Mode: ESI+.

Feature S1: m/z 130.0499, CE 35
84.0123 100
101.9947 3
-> Best ion formula, uncertain: C5H8NO3+. Some main peaks are unassigned, so the spectrum may be mixed. tR 1773 s.

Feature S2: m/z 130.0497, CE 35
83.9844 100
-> Best ion formula, uncertain: C5H8NO3+. (p = 0.70). tR 1840 s.

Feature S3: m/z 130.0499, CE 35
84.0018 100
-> Best ion formula, uncertain: C5H8NO3+. This scan alone may not settle the call. Some main peaks are unassigned, so the spectrum may be mixed. tR 1883 s.

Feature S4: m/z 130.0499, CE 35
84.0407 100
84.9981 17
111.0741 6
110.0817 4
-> Best ion formula, uncertain: C5H8NO3+. tR 1931 s.

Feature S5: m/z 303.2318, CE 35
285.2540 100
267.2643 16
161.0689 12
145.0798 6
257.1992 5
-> Best ion formula, uncertain: C20H31O2+. Another ion of the same compound would help confirm this. Some main peaks are unassigned, so the spectrum may be mixed. tR 2003 s.

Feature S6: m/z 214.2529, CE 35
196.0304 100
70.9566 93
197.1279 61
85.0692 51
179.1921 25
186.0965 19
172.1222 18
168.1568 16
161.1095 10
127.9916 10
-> Best ion formula, uncertain: C14H32N+. Some main peaks are unassigned, so the spectrum may be mixed. tR 2048 s.

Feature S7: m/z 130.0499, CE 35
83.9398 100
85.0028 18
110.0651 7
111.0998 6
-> Best ion formula, uncertain: C5H8NO3+. Some main peaks are unassigned, so the spectrum may be mixed. tR 2080 s.

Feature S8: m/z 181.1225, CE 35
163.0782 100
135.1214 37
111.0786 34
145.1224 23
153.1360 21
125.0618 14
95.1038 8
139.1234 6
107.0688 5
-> Best ion formula, uncertain: C11H17O2+. The call may need more than this one scan. Some main peaks are unassigned, so the spectrum may be mixed. tR 2156 s.

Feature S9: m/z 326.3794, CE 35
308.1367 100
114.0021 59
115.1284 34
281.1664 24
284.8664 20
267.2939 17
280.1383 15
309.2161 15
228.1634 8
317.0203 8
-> Best ion formula, uncertain: C22H48N+. This scan alone may not settle the call. Some main peaks are unassigned, so the spectrum may be mixed. tR 2523 s.

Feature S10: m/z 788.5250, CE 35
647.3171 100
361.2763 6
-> Best ion formula, uncertain: C45H75NO8P+. This scan alone may not settle the call. Some main peaks are unassigned, so the spectrum may be mixed. tR 2668 s.

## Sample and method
Listed for the study as a whole: Physcomitrium patens, blank sample
Mass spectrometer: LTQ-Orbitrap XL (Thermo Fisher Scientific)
This injection: tissue: gametophore; strain: Gransden; organism: Physcomitrium patens
Study: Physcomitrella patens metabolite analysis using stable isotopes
